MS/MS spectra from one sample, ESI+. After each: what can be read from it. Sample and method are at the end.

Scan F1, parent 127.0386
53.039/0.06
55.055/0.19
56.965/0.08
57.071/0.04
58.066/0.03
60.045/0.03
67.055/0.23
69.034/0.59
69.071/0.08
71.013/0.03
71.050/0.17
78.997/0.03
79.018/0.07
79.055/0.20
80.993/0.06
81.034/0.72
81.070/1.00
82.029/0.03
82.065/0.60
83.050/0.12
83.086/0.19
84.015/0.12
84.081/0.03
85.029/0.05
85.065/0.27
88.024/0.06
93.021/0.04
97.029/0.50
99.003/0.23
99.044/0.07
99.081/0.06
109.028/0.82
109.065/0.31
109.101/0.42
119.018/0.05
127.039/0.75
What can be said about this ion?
Ion formula C6H7O3+; adduct and structure open. May be an in-source fragment. Retention 1.9 min.

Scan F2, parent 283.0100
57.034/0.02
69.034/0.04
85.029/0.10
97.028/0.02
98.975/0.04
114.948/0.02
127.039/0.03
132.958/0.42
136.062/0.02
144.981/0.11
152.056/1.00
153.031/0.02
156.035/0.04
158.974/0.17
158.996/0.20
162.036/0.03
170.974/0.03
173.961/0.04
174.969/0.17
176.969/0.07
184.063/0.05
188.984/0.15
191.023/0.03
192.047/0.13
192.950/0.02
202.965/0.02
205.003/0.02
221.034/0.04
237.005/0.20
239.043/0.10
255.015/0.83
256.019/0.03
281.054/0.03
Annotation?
Likely inorganic or metal-containing ion. A better scan would help confirm this. Retention 1.9 min.

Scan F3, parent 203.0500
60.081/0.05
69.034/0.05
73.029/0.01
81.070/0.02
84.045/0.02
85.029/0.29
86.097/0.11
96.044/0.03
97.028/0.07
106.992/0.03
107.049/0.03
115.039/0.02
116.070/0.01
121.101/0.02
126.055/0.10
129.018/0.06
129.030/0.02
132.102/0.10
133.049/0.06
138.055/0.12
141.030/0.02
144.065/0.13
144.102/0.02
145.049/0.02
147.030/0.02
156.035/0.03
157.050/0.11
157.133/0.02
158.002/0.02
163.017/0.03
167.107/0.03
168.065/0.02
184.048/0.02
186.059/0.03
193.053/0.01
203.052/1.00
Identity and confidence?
By mass alone: 126.055 C6H8NO2+, 116.070 C5H10NO2+, 115.039 C5H7O3+, 107.049 C7H7O+, 97.028 C5H5O2+, 96.044 C5H6NO+, 85.029 C4H5O2+, 84.045 C4H6NO+, 81.070 C6H9+, 73.029 C3H5O2+, 69.034 C4H5O+, 60.081 C3H10N+. Commonly read as 85.029 (the acylcarnitine marker), though other structures fit. Formula: undetermined. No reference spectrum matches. Retention 1.8 min.

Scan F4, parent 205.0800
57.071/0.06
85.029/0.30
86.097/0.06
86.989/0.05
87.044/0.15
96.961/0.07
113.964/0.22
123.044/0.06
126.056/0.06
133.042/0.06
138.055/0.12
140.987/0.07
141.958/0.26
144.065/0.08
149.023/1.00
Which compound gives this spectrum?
By mass alone: 144.065 C6H10NO3+. Formula: undetermined. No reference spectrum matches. Retention 1.8 min.

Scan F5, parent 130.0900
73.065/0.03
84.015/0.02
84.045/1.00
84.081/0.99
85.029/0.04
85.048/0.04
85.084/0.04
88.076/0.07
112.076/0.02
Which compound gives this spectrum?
Formula: undetermined. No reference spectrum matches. Retention 1.8 min.

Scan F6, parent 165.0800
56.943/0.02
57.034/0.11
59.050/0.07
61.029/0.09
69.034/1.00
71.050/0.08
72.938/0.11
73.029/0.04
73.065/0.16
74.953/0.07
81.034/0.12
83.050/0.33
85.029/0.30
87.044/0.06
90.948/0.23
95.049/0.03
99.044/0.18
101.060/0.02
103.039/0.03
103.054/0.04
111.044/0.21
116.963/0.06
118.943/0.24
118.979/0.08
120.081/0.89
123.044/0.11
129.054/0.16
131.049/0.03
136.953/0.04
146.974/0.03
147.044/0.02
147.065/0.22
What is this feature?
By mass alone: 123.044 C7H7O2+, 120.081 C8H10N+, 111.044 C6H7O2+, 99.044 C5H7O2+, 73.065 C4H9O+, 71.050 C4H7O+, 59.050 C3H7O+, 57.034 C3H5O+. Commonly read as 120.081 (phenylalanine immonium), though other structures fit. Formula: undetermined. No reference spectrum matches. Retention 1.8 min.

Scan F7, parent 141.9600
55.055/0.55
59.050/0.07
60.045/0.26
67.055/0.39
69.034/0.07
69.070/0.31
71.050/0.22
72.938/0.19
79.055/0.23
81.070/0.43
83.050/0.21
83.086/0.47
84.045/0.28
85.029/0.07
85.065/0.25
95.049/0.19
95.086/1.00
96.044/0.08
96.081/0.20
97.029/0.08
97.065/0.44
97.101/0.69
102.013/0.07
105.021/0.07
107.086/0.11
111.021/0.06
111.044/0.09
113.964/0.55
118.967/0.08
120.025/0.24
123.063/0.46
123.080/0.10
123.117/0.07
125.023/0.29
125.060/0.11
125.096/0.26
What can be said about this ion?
Formula: undetermined. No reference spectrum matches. Retention 1.8 min.

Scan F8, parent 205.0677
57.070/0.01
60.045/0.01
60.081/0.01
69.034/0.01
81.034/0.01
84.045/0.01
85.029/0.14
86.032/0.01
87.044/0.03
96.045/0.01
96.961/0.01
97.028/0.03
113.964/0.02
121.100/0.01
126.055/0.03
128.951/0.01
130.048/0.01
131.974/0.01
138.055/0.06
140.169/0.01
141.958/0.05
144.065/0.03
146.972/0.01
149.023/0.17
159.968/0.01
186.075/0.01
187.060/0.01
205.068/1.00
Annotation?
Ion formula probably C6H14NaO6+. Retention 1.8 min.

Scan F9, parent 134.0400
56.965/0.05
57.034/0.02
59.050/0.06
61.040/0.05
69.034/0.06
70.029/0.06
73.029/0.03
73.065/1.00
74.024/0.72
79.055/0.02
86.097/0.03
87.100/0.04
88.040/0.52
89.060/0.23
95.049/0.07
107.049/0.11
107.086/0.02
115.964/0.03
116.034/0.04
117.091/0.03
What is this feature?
By mass alone: 89.060 C4H9O2+, 73.065 C4H9O+, 70.029 C3H4NO+, 59.050 C3H7O+. Commonly read as 89.060 (polyethylene glycol unit), though other structures fit. Formula: undetermined. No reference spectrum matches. Retention 1.8 min.

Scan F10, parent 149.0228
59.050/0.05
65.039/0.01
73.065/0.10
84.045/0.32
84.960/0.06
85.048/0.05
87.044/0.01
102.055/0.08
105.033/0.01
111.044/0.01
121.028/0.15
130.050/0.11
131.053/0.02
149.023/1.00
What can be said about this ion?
Ion formula probably C8H5O3+. Retention 1.9 min.

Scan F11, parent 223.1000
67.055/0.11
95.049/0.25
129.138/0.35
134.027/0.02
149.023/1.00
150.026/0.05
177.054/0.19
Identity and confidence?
By mass alone: 67.055 C5H7+. Formula: undetermined. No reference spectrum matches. Retention 1.8 min.

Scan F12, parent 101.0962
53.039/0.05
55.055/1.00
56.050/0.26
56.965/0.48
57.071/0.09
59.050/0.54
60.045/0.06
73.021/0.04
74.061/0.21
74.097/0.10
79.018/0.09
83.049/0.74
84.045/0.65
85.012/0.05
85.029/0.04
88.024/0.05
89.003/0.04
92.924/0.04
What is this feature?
Ion formula probably C6H13O+. A better scan would help confirm this. Retention 1.8 min.

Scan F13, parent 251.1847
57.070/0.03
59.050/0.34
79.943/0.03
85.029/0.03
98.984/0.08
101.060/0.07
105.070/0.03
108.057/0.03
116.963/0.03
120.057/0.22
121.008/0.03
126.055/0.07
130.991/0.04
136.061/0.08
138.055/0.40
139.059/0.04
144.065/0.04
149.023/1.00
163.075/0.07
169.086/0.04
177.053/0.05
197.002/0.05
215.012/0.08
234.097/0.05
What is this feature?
Ion formula probably C12H27O5+. This spectrum alone may not be enough to confirm it. Much of the strong signal is not assigned to this ion. Retention 1.9 min.

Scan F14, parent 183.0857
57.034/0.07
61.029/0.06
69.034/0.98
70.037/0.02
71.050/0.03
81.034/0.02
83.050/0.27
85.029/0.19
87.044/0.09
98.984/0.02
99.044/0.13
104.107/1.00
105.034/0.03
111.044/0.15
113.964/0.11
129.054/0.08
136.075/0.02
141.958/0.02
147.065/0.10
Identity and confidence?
[M+H]+ of C6H14O6; probably Mannitol, OCC(O)C(O)C(O)C(O)CO or a near isomer. Likely class: Organooxygen compounds. Retention 1.9 min.
Annotated peaks: 57.034: C3H5O+; 61.029: C2H5O2+; 69.034: C4H5O+; 83.050: C5H7O+; 85.029: C4H5O2+; 87.044: C4H7O2+; 99.044: C5H7O2+; 111.044: C6H7O2+; 129.054: C6H9O3+; 147.065: C6H11O4+
Chance of each structure for C6H14O6 [M+H]+: 0.88 Mannitol, OCC(O)C(O)C(O)C(O)CO; 0.12 not listed

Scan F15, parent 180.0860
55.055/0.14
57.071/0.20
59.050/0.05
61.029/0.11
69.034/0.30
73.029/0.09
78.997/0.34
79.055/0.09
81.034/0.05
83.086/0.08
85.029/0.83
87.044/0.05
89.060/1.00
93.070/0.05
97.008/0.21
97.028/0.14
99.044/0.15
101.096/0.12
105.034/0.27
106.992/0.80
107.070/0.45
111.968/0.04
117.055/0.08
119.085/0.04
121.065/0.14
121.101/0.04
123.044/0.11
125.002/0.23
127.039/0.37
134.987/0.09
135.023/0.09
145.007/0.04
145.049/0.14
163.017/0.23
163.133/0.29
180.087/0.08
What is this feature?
Ion C6H14NO5+, likely [M+NH4]+ of C6H10O5; structure open. Retention 1.9 min.
Annotated peaks: 55.055: C4H7+; 57.071: C4H9+; 59.050: C3H7O+; 61.029: C2H5O2+; 69.034: C4H5O+; 73.029: C3H5O2+; 81.034: C5H5O+; 85.029: C4H5O2+; 87.044: C4H7O2+; 89.060: C4H9O2+; 97.028: C5H5O2+; 99.044: C5H7O2+; 107.070: C4H11O3+; 117.055: C5H9O3+; 127.039: C6H7O3+; 145.049: C6H9O4+; 180.087: precursor
Chance of each structure for C6H10O5 [M+NH4]+: 0.39 1,6-anhydro-b-glucose, OC1C2COC(O2)C(O)C1O; 0.09 3,6-anhydro-galactose, OC1OC2COC(C1O)C2O; 0.04 conduritol b epoxide, OC1C(O)C(O)C2OC2C1O; 0.03 1,5-Anhydro-fructose, O=C1COC(CO)C(O)C1O; 0.45 not listed

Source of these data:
Organisms in the study include: Bacteria, Fungi
Acquired on: Q Exactive Plus
Run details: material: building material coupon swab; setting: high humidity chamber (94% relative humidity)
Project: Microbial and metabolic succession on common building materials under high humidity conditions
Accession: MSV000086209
